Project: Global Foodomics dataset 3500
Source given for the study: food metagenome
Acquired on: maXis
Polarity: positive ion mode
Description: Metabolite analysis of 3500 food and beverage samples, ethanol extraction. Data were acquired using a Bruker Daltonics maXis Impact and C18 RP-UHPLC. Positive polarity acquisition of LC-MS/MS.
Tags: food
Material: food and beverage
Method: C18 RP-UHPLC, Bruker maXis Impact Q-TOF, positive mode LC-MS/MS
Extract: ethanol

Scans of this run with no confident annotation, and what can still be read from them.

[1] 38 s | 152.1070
152.1050|70
150.0910|68
139.0633|60
134.0604|46
124.0748|79 C7H10NO+ (C2H4 lost)
122.0610|68 C7H8NO+ (C2H6 lost)
111.0649|49
110.0596|200 C6H8NO+ (C3H6 lost)
109.0514|128 C6H7NO+•
96.0446|999 C5H6NO+ (C4H8 lost)
Best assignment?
Ion formula probably C9H14NO+. The call may need more than this one scan.

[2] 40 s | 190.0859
190.0867|999 precursor
188.0700|442
162.0912|271 C10H12NO+ (CO lost)
160.0752|238 C10H10NO+ (CH2O lost)
148.0744|163
147.0657|232
146.0605|215 C9H8NO+ (C2H4O lost)
134.0596|136 C8H8NO+ (C3H4O lost)
133.0528|248 C8H7NO+•
108.0455|107
What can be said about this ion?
Ion formula C11H12NO2+; adduct and structure open.

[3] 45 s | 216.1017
216.1018|154 precursor
174.0953|74
122.0676|85
121.0649|999 C8H9O+ (C5H5NO lost)
120.0815|107 C8H10N+ (C5H4O2 lost)
105.0451|73
103.0547|277 C8H7+
96.0446|136 C5H6NO+
93.0695|117 C7H9+
91.0540|112 C7H7+
What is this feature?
C13H14NO2+; most likely C13H13NO2 as [M+H]+. No structure assigned. A better scan would help confirm this.
Structure candidates for C13H14NO2 [M]+, most likely first: Oc1ccc(CC[n+]2cccc(O)c2)cc1 (in silico) (0.17) | not listed (0.83)

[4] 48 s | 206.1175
206.1172|813 precursor
204.0985|176
162.0917|161 C10H12NO+ (C2H4O lost)
149.0833|201 C9H11NO+•
148.0755|999 C9H10NO+ (C3H6O lost)
147.0666|144
134.0606|585 C8H8NO+ (C4H8O lost)
133.0515|154 C8H7NO+•
132.0822|142
107.0731|326 C7H9N+•
Identity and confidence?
C12H16NO2+; most likely C12H15NO2 as [M+H]+. No structure assigned.

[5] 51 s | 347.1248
347.1266|58 precursor
345.1559|53
274.1381|38
258.1125|145 C15H16NO3+ (C2H3NO3 lost)
230.1189|70
168.0787|39
167.0812|999 C8H11N2O2+
163.0401|36
139.0856|80 C7H11N2O+
127.0394|35
Which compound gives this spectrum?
C17H19N2O6+; most likely C17H18N2O6 as [M+H]+. No structure assigned.

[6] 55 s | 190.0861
190.0860|999 precursor
162.0904|172 C10H12NO+ (CO lost)
160.0736|94
148.0745|98
147.0651|107
146.0596|236 C9H8NO+ (C2H4O lost)
134.0600|73 C8H8NO+ (C3H4O lost)
128.0476|53
110.0614|54
108.0452|96 C6H6NO+ (C5H6O lost)
What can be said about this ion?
Ion formula probably C11H12NO2+. Another ion of the same compound would help confirm this.

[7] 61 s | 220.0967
220.0966|999 precursor
218.1193|64
218.0820|156
192.1009|90 C11H14NO2+ (CO lost)
178.0507|602 C9H8NO3+ (C3H6 lost)
176.0705|158 C10H10NO2+ (C2H4O lost)
174.0902|72
164.0705|607 C9H10NO2+ (C3H4O lost)
151.0612|169
108.0450|131 C6H6NO+
What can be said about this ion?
Ion formula probably C12H14NO3+. Another ion of the same compound would help confirm this.

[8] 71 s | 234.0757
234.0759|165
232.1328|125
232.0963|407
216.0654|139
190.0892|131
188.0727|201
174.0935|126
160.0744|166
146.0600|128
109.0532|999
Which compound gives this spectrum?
Ion formula probably C12H12NO4+. The call may need more than this one scan.

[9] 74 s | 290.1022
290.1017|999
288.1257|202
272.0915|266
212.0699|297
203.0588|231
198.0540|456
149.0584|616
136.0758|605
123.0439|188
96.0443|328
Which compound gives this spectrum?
Mass differences fit H2O to 272.0915. Small ions: 136.0758 C8H10NO+, 123.0439 C7H7O2+, 96.0443 C5H6NO+. Often a marker: 136.0758 (tyrosine immonium); isomers are possible.

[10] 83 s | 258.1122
258.1129|999 precursor
243.0886|200 C14H13NO3+•
188.0948|92
137.0592|723 C8H9O2+
134.0588|97
123.0445|88 C7H7O2+
122.0601|220 C7H8NO+
122.0365|125 C7H6O2+•
120.0816|88 C8H10N+
108.0444|543 C6H6NO+
Best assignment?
C15H16NO3+; most likely C15H15NO3 as [M+H]+. No structure assigned.

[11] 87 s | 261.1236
261.1219|127
188.1062|91 C12H14NO+ (C2H3NO2 lost)
155.0806|296 C7H11N2O2+
154.0734|368 C7H10N2O2+•
147.0426|99
136.0758|538 C8H10NO+
119.0495|99 C8H7O+
113.0716|102 C5H9N2O+
107.0493|999 C7H7O+
91.0541|73 C7H7+
Best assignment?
Likely cyclo(tyrosyl-prolyl), O=C1NC(Cc2ccc(O)cc2)C(=O)N2CCCC12 or a close isomer (C14H16N2O3, [M+H]+).
Structure candidates for C14H16N2O3 [M+H]+, most likely first: cyclo(tyrosyl-prolyl), O=C1NC(Cc2ccc(O)cc2)C(=O)N2CCCC12 (0.86) | not listed (0.14)

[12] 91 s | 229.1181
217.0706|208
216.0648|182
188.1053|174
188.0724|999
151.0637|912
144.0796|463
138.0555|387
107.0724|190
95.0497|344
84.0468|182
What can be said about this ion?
Mass differences fit C3H9NO2 to 138.0555. Small ions: 138.0555 C7H8NO2+, 95.0497 C6H7O+.

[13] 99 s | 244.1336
244.1331|320 precursor
230.1141|63
229.1097|505 C14H15NO2+•
215.0917|84
214.0860|999 C13H12NO2+ (C2H6 lost)
186.0912|145 C12H12NO+ (C3H6O lost)
131.0474|40
125.0464|21
105.0693|34
103.0549|27
Which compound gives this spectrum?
C15H18NO2+; most likely C15H17NO2 as [M+H]+. No structure assigned.
Structure candidates for C15H17NO2 [M+H]+, most likely first: 5,8-dimethoxy-1,2,3,4-tetrahydroacridine, COc1ccc(OC)c2nc3c(cc12)CCCC3 (0.13) | not listed (0.87)

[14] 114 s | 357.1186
206.1180|56
166.0604|63
165.0543|999 C9H9O3+
163.0386|407 C9H7O3+
145.0270|75
137.0600|120 C8H9O2+
135.0440|125 C8H7O2+
124.0465|66
123.0441|849 C7H7O2+
111.0442|122 C6H7O2+
Annotation?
[M+H]+ of C16H20O9; a weak lead is O=C(CCc1ccc(O)c(O)c1)OC1CC(O)(C(=O)O)CC(O)C1O or something close to it.
Structure candidates for C16H20O9 [M+H]+, most likely first: O=C(CCc1ccc(O)c(O)c1)OC1CC(O)(C(=O)O)CC(O)C1O (0.36) | O=C(CCc1ccc(O)c(O)c1)OC1C(O)CC(O)(C(=O)O)CC1O (in silico) (0.03) | not listed (0.61)

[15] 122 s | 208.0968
190.0864|74 C11H12NO2+ (H2O lost)
162.0546|46 C9H8NO2+ (C2H6O lost)
150.0546|89 C8H8NO2+ (C3H6O lost)
148.0448|101
147.0431|999 C9H7O2+ (C2H7NO lost)
146.0594|123 C9H8NO+ (C2H6O2 lost)
120.0505|64
119.0492|624 C8H7O+ (C3H7NO2 lost)
91.0557|261
81.0348|76
Annotation?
Ion formula probably C11H14NO3+. The call may need more than this one scan.
Structure candidates for C11H13NO3 [M+H]+, most likely first: N-(2-hydroxyethyl)-3-(4-hydroxyphenyl)prop-2-enamide, O=C(C=Cc1ccc(O)cc1)NCCO (0.16) | NCCOC(=O)C=Cc1ccc(O)cc1 (0.13) | not listed (0.71)

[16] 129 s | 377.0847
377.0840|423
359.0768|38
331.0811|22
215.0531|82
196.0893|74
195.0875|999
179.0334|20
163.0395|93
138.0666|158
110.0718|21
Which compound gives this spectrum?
Ion formula C16H18NaO9+; adduct and structure open. A better scan would help confirm this.

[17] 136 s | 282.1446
282.1443|254 precursor
265.1187|999 C13H17N2O4+ (NH3 lost)
237.1225|503 C12H17N2O3+ (CH3NO lost)
223.1077|380 C11H15N2O3+ (C2H5NO lost)
211.1076|296 C10H15N2O3+ (C3H5NO lost)
209.1281|280 C11H17N2O2+ (C2H3NO2 lost)
208.0969|170 C11H14NO3+ (C2H6N2O lost)
180.1026|460 C10H14NO2+
152.1076|237 C9H14NO+
126.0545|151 C6H8NO2+
Which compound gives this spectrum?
Ion formula probably C13H20N3O4+.

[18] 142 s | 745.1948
411.0570|69 C17H15O12+
393.1154|91 C17H22NaO9+
392.1012|223
391.1006|999 C17H20NaO9+
378.0904|102
377.0855|453
215.0519|191 C7H12NaO6+
197.0448|75 C9H9O5+
177.0552|251 C10H9O3+
163.0386|213 C9H7O3+
What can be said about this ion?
C33H38NaO18+; most likely C33H38O18 as [M+Na]+. No structure assigned. Likely class: Organooxygen compounds.

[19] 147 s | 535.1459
326.0702|137
325.0708|583 C18H13O6+
301.0717|182 C16H13O6+
284.0640|187
283.0590|999 C16H11O5+
265.0502|81 C16H9O4+
255.0656|222 C15H11O4+
195.0891|86
163.0387|251 C9H7O3+
137.0251|275
What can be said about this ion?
Ion formula probably C25H27O13+.

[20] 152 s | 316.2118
314.1385|70
258.1129|83
163.0397|66 C9H7O3+
151.0872|66
128.1060|76 C7H14NO+
123.1164|221 C9H15+
115.0388|70 C5H7O3+
102.0916|999 C5H12NO+
84.0819|63
81.0697|82 C6H9+
What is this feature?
C16H30NO5+; most likely C16H29NO5 as [M+H]+. No structure assigned. A better scan would help confirm this.
Structure candidates for C16H29NO5 [M+H]+, most likely first: COC(=O)CCC(=O)OCCN1C(C)(C)CC(O)CC1(C)C (0.08) | CC1(C)CC(OC(=O)CCCC(=O)O)CC(C)(C)N1CCO (in silico) (0.03) | COC(=O)CCC(=O)OC1CC(C)(C)N(CCO)C(C)(C)C1 (in silico) (0.03) | not listed (0.86)

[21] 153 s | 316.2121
316.2142|298 precursor
314.1353|147
297.1317|46
128.1086|97
123.1171|485 C9H15+
115.0390|129 C5H7O3+
103.0942|68
102.0916|999 C5H12NO+
84.0824|68
81.0721|103
Annotation?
C16H30NO5+; most likely C16H29NO5 as [M+H]+. No structure assigned. A better scan would help confirm this.
Structure candidates for C16H29NO5 [M+H]+, most likely first: COC(=O)CCC(=O)OCCN1C(C)(C)CC(O)CC1(C)C (0.09) | CC1(C)CC(OC(=O)CCCC(=O)O)CC(C)(C)N1CCO (in silico) (0.03) | COC(=O)CCC(=O)OC1CC(C)(C)N(CCO)C(C)(C)C1 (in silico) (0.03) | not listed (0.85)

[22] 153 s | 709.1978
517.1366|100
343.0827|207
326.0751|177
325.0727|350
301.0704|215 C16H13O6+
284.0623|215
283.0599|999 C16H11O5+
255.0645|297 C15H11O4+
163.0386|534 C9H7O3+
137.0223|110 C7H5O3+
Identity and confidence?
C32H37O18+; most likely C32H36O18 as [M+H]+. No structure assigned.

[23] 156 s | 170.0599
170.0598|999 precursor
152.0485|22
142.0653|170 C10H8N+ (CO lost)
141.0571|690 C10H7N+•
115.0565|20
What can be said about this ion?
C11H8NO+; most likely C11H7NO as [M+H]+. No structure assigned.

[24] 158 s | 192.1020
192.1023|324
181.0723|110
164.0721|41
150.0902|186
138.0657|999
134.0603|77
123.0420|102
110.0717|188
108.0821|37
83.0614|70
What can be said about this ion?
Ion formula C11H14NO2+; adduct and structure open. A better scan would help confirm this. Much of the strong signal is not assigned to this ion.

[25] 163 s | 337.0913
246.0957|87
228.0860|63
195.0882|55
181.0499|105 C9H9O4+
164.0416|70
163.0392|999 C9H7O3+
145.0285|119 C9H5O2+
135.0435|98 C8H7O2+
117.0325|70 C8H5O+
111.0436|92 C6H7O2+
Identity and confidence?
C16H17O8+; most likely C16H16O8 as [M+H]+. No structure assigned.
Structure candidates for C16H16O8 [M+H]+, most likely first: Dactylifric acid, O=C(C=Cc1ccc(O)c(O)c1)OC1C=C(C(=O)O)CC(O)C1O (0.14) | 3-Caffeoylquinic acid lactone, O=C(C=Cc1ccc(O)c(O)c1)OC1CC2(O)CC(OC2=O)C1O (0.09) | 4-o-caffeoylshikimic acid, O=C(C=Cc1ccc(O)c(O)c1)OC1C(O)C=C(C(=O)O)CC1O (0.07) | O=C(C=Cc1ccc(O)c(O)c1)OC12CC(O)C(O)C(C1)OC2=O (0.05) | not listed (0.65)

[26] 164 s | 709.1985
343.0803|132 C18H15O7+
341.0675|125
326.0725|227
325.0708|999 C18H13O6+
301.0709|283 C16H13O6+
284.0611|140
283.0596|943 C16H11O5+
255.0649|200 C15H11O4+
233.0443|158 C12H9O5+
163.0391|218 C9H7O3+
Identity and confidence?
C32H37O18+; most likely C32H36O18 as [M+H]+. No structure assigned.

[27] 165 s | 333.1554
231.1127|270 C13H15N2O2+
186.0930|75
181.0486|72
163.0388|999 C9H7O3+
145.0271|125
135.0429|115 C6H5N3O+•
121.0860|61
120.0808|796 C8H10N+
111.0446|105 C6H7O2+
84.0452|61 C4H6NO+
Best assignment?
Ion formula probably C16H21N4O4+. Another ion of the same compound would help confirm this.

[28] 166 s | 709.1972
517.1351|175 C25H25O12+
343.0839|133
326.0753|152
325.0718|999 C18H13O6+
301.0714|186 C16H13O6+
284.0644|161
283.0595|995 C16H11O5+
255.0651|152 C15H11O4+
233.0441|138 C12H9O5+
163.0395|340 C9H7O3+
What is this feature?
C32H37O18+; most likely C32H36O18 as [M+H]+. No structure assigned.

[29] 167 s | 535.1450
325.0703|713 C18H13O6+
301.0724|226
284.0636|259
283.0593|999 C16H11O5+
255.0646|379 C15H11O4+
242.0584|174
195.0879|352
163.0385|261 C9H7O3+
139.0386|166 C7H7O3+
137.0242|293 C7H5O3+
What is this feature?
Ion formula probably C25H27O13+. A better scan would help confirm this.

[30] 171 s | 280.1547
233.1647|50
222.0841|84
221.0811|999 C12H13O4+ (C3H9N lost)
206.0555|81
178.0581|53
177.0548|583 C10H9O3+
149.0601|84 C9H9O2+
145.0281|357 C9H5O2+
120.0832|59
117.0347|77
Which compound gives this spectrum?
[M]+ of C15H22NO4; best candidate, uncertain: Feruloylcholine, COc1cc(C=CC(=O)OCC[N+](C)(C)C)ccc1O.
Structure candidates for C15H22NO4 [M]+, most likely first: Feruloylcholine, COc1cc(C=CC(=O)OCC[N+](C)(C)C)ccc1O (0.60) | COc1ccc(C=CC(=O)OCC[N+](C)(C)C)cc1O (0.05) | not listed (0.35)

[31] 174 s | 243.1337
241.0976|58
197.1301|120
185.0823|46
155.0785|44
152.1064|62 C9H14NO+ (C2H5NO3 lost)
141.0688|55
132.1023|256 C6H14NO2+
86.0969|670 C5H12N+
85.0494|44
84.0452|999 C4H6NO+
Identity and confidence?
C11H19N2O4+; most likely C11H18N2O4 as [M+H]+. No structure assigned. A better scan would help confirm this.
Structure candidates for C11H18N2O4 [M+H]+, most likely first: Pyroglutamylleucine, CC(C)CC(NC(=O)C1CCC(=O)N1)C(=O)O (0.21) | not listed (0.79)

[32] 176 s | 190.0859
190.0850|262 precursor
188.1046|125
162.0916|130 C10H12NO+ (CO lost)
162.0568|112
150.0904|130
148.0760|296 C9H10NO+ (C2H2O lost)
147.0707|311
146.0600|377 C9H8NO+ (C2H4O lost)
133.0525|243 C8H7NO+•
108.0451|999 C6H6NO+ (C5H6O lost)
Identity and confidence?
Ion formula probably C11H12NO2+. The call may need more than this one scan.

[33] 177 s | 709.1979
517.1351|232 C25H25O12+
343.0819|164 C18H15O7+
326.0719|216
325.0704|999 C18H13O6+
301.0710|389 C16H13O6+
284.0643|240
283.0599|984 C16H11O5+
233.0446|210 C12H9O5+
163.0390|820 C9H7O3+
137.0226|213 C7H5O3+
What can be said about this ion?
C32H37O18+; most likely C32H36O18 as [M+H]+. No structure assigned.

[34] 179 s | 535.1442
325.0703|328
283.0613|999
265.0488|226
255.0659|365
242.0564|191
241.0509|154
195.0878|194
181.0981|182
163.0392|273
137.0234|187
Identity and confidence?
Ion formula C25H27O13+; adduct and structure open.
